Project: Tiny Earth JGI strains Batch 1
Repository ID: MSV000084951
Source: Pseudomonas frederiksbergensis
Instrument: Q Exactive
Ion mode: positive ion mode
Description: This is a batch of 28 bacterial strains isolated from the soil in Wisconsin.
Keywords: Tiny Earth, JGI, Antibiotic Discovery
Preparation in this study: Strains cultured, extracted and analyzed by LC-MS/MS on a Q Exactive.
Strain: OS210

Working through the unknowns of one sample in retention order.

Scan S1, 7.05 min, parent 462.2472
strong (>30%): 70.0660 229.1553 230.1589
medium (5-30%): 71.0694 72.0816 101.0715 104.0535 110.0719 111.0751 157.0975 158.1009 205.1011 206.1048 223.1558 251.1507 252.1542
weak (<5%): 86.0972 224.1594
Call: Best ion formula, uncertain: C20H37N4O6S+. The selected precursor is its M+1 isotope peak.

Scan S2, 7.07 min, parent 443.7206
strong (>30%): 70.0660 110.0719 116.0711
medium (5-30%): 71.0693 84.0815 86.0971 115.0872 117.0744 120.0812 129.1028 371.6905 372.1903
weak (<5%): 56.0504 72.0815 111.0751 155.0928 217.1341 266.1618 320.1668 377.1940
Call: By mass alone: 129.1028 C6H13N2O+, 120.0812 C8H10N+, 116.0711 C5H10NO2+, 115.0872 C5H11N2O+, 110.0719 C5H8N3+, 86.0971 C5H12N+, 84.0815 C5H10N+. Possible markers: 110.0719 (histidine immonium). No formula scored well. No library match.

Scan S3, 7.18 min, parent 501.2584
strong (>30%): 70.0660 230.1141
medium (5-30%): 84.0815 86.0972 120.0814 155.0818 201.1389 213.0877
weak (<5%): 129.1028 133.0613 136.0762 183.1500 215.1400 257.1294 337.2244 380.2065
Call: By mass alone: 155.0818 C7H11N2O2+, 120.0814 C8H10N+, 86.0972 C5H12N+, 84.0815 C5H10N+. Possible markers: 86.0972 (leucine or isoleucine immonium). No formula scored well. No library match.

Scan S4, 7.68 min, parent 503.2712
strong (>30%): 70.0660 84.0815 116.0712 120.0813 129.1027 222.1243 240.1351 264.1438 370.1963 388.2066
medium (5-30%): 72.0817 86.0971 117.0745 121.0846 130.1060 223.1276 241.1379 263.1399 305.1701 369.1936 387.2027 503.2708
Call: By mass alone: 129.1027 C6H13N2O+, 120.0813 C8H10N+, 116.0712 C5H10NO2+, 86.0971 C5H12N+, 84.0815 C5H10N+. Possible markers: 120.0813 (phenylalanine immonium), 86.0971 (leucine or isoleucine immonium), 84.0815 (lysine or pipecolate immonium). No formula scored well. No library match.

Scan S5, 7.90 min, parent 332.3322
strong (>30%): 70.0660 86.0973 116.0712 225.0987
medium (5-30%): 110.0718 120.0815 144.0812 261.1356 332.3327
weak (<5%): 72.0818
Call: Best ion formula, uncertain: C23H42N+. This spectrum alone may not be enough to confirm it.

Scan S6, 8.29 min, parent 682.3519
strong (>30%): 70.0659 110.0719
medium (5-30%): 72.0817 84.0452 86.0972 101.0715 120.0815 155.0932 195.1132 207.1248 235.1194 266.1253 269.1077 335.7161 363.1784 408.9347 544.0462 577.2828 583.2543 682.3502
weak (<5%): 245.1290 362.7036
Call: By mass alone: 155.0932 C6H11N4O+, 120.0815 C8H10N+, 110.0719 C5H8N3+, 101.0715 C4H9N2O+, 86.0972 C5H12N+. Possible markers: 110.0719 (histidine immonium). No formula scored well. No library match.

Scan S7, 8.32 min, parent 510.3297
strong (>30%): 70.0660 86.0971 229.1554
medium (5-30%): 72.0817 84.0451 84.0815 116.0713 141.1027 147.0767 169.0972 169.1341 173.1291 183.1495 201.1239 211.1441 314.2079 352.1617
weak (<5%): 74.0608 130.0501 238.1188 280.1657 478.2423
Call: By mass alone: 173.1291 C8H17N2O2+, 169.1341 C9H17N2O+, 147.0767 C5H11N2O3+, 141.1027 C7H13N2O+, 116.0713 C5H10NO2+, 86.0971 C5H12N+, 84.0815 C5H10N+, 84.0451 C4H6NO+. Possible markers: 86.0971 (leucine or isoleucine immonium). No formula scored well. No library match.

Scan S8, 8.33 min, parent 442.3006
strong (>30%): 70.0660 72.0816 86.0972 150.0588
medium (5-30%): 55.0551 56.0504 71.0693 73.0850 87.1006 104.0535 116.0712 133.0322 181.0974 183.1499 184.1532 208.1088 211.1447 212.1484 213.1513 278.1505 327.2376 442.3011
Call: By mass alone: 116.0712 C5H10NO2+, 86.0972 C5H12N+. Possible markers: 86.0972 (leucine or isoleucine immonium). No formula scored well. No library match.

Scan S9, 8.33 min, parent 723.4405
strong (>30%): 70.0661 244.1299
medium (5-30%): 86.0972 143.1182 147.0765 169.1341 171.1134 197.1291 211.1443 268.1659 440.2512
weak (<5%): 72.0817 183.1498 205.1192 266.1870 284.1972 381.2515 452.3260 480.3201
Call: By mass alone: 171.1134 C8H15N2O2+, 169.1341 C9H17N2O+, 147.0765 C5H11N2O3+, 143.1182 C7H15N2O+. No formula scored well. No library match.

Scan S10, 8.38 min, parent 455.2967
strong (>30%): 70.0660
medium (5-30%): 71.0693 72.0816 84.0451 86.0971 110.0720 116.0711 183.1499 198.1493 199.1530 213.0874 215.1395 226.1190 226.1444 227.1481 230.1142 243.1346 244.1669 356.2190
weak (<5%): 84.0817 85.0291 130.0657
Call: By mass alone: 116.0711 C5H10NO2+, 110.0720 C5H8N3+, 86.0971 C5H12N+, 84.0451 C4H6NO+. Possible markers: 86.0971 (leucine or isoleucine immonium). No formula scored well. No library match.

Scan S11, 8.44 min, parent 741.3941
strong (>30%): 70.0660 [C4H8N+] 155.0819 [C7H11N2O2+] 183.1498 [C10H19N2O+] 230.1141 [C9H16N3O4+] 337.2242 365.2192 484.2928 512.2883 741.3955 [precursor]
medium (5-30%): 86.0971 [C5H12N+] 120.0813 [C8H10N+] 127.0870 [C6H11N2O+] 188.1438 [C13H18N+] 211.1448 [C11H19N2O2+] 213.0875 [C9H13N2O4+] 217.1341 [C13H17N2O+] 240.1710 [C12H22N3O2+] 245.1299 [C14H17N2O2+] 252.1348 [C12H18N3O3+] 284.1399 [C16H18N3O2+] 285.1971 [C18H25N2O+] 302.1505 [C16H20N3O3+]
Call: Tentatively CCC(C)C(NC(=O)C1CCCN1C(=O)CNC(=O)C1CCCN1C(=O)C(N)Cc1ccccc1)C(=O)N1CCCC1C(=O)NC(CC(N)=O)C(=O)O or a related isomer (C36H52N8O9, [M+H]+).
Chance of each structure for C36H52N8O9 [M+H]+: CCC(C)C(NC(=O)C1CCCN1C(=O)CNC(=O)C1CCCN1C(=O)C(N)Cc1ccccc1)C(=O)N1CCCC1C(=O)NC(CC(N)=O)C(=O)O (0.38); other (0.62)

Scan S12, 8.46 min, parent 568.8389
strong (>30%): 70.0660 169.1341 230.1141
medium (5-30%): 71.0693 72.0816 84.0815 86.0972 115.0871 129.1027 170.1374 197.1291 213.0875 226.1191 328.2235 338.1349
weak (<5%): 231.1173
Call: By mass alone: 169.1341 C9H17N2O+, 129.1027 C6H13N2O+, 115.0871 C5H11N2O+, 86.0972 C5H12N+, 84.0815 C5H10N+. No formula scored well. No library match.

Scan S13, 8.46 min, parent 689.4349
strong (>30%): 70.0660 [C4H8N+] 110.0719 [C5H8N3+] 223.1560 [C11H19N4O+] 229.1552 [C11H21N2O3+] 251.1508
medium (5-30%): 72.0816 [C4H10N+] 86.0972 [C5H12N+] 178.1344 [C10H16N3+] 183.1496 [C10H19N2O+] 211.1446 [C11H19N2O2+] 439.2929 [C22H39N4O5+] 689.4343 [precursor]
weak (<5%): 136.0760 [C8H10NO+] 619.8287
Call: Tentatively CC(C)CC(NC(=O)C1CCCN1C(=O)C(CC(C)C)NC(=O)C1CCCN1C(=O)C(CC(C)C)NC(=O)C(N)Cc1cnc[nH]1)C(=O)O or a related isomer (C34H56N8O7, [M+H]+).
Chance of each structure for C34H56N8O7 [M+H]+: CC(C)CC(NC(=O)C1CCCN1C(=O)C(CC(C)C)NC(=O)C1CCCN1C(=O)C(CC(C)C)NC(=O)C(N)Cc1cnc[nH]1)C(=O)O (0.31); CC(C)CC(N)C(=O)NC(Cc1cnc[nH]1)C(=O)NC(CC(C)C)C(=O)N1CCCC1C(=O)NC(CC(C)C)C(=O)N1CCCC1C(=O)O (0.04); other (0.65)

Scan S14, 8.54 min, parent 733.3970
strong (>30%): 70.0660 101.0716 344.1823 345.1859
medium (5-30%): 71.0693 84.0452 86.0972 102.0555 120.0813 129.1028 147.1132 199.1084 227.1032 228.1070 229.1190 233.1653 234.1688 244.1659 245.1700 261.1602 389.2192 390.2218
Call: By mass alone: 147.1132 C6H15N2O2+, 129.1028 C6H13N2O+, 120.0813 C8H10N+, 102.0555 C4H8NO2+, 101.0716 C4H9N2O+, 86.0972 C5H12N+, 84.0452 C4H6NO+. Possible markers: 120.0813 (phenylalanine immonium), 86.0972 (leucine or isoleucine immonium), 84.0452 (glutamate or glutamine fragment). No formula scored well. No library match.

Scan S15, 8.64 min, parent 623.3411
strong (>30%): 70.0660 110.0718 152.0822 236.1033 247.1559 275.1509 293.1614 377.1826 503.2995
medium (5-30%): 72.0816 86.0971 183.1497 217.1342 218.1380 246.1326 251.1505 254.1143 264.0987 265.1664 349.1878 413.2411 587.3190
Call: By mass alone: 152.0822 C7H10N3O+, 110.0718 C5H8N3+, 86.0971 C5H12N+. Possible markers: 110.0718 (histidine immonium), 86.0971 (leucine or isoleucine immonium). No formula scored well. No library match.

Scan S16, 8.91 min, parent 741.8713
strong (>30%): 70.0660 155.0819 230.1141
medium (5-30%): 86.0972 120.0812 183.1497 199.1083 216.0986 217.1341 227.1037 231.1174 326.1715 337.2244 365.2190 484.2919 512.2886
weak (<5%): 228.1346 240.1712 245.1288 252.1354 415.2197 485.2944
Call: By mass alone: 155.0819 C7H11N2O2+, 120.0812 C8H10N+, 86.0972 C5H12N+. Possible markers: 86.0972 (leucine or isoleucine immonium). No formula scored well. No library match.

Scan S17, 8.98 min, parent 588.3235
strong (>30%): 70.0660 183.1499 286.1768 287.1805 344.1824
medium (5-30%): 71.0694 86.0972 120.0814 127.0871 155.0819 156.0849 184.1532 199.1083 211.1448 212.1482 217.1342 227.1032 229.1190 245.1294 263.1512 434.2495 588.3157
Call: By mass alone: 155.0819 C7H11N2O2+, 127.0871 C6H11N2O+, 120.0814 C8H10N+. No formula scored well. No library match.

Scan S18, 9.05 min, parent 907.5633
strong (>30%): 70.0660 [C4H8N+] 226.1191 [C10H16N3O3+] 339.2036 468.2465
medium (5-30%): 84.0815 [C5H10N+] 86.0971 [C5H12N+] 101.0715 [C4H9N2O+] 115.0871 [C5H11N2O+] 129.1027 [C6H13N2O+] 183.1497 [C10H19N2O+] 197.1290 [C10H17N2O2+] 198.1242 [C9H16N3O2+] 200.1762 [C10H22N3O+] 243.1342 [C11H19N2O4+] 337.1509 440.2513 553.3357 581.3308 [C27H45N6O8+] 680.3992 [C32H54N7O9+] 879.5696 [C42H75N10O10+ (CO lost)] 907.5627 [precursor]
weak (<5%): 371.1930
Call: C43H75N10O11+; most likely C43H74N10O11 as [M+H]+. No structure assigned. Likely class: Carboxylic acids and derivatives.

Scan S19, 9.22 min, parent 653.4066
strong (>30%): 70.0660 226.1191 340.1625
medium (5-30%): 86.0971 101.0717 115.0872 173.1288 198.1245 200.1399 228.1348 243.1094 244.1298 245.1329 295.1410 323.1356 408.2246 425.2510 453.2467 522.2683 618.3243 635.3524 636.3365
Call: By mass alone: 173.1288 C8H17N2O2+, 115.0872 C5H11N2O+, 101.0717 C4H9N2O+, 86.0971 C5H12N+. No formula scored well. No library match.

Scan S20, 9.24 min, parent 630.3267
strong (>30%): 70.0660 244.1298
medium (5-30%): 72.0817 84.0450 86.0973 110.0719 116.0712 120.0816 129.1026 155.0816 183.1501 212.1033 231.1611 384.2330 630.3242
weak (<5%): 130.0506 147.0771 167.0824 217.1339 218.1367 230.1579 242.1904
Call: By mass alone: 155.0816 C7H11N2O2+, 129.1026 C6H13N2O+, 120.0816 C8H10N+, 116.0712 C5H10NO2+, 110.0719 C5H8N3+, 84.0450 C4H6NO+. No formula scored well. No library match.

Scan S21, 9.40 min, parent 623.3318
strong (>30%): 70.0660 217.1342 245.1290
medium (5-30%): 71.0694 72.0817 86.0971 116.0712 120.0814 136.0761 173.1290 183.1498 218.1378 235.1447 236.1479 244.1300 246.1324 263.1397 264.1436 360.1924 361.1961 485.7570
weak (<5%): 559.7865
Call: By mass alone: 173.1290 C8H17N2O2+, 136.0761 C8H10NO+, 120.0814 C8H10N+, 116.0712 C5H10NO2+, 86.0971 C5H12N+. Possible markers: 136.0761 (tyrosine immonium). No formula scored well. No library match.

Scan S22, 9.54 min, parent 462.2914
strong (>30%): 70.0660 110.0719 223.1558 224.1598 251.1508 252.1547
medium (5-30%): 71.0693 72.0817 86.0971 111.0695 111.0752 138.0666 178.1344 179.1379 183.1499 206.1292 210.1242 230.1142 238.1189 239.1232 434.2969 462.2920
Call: By mass alone: 138.0666 C6H8N3O+, 110.0719 C5H8N3+, 86.0971 C5H12N+. Possible markers: 110.0719 (histidine immonium). No formula scored well. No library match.
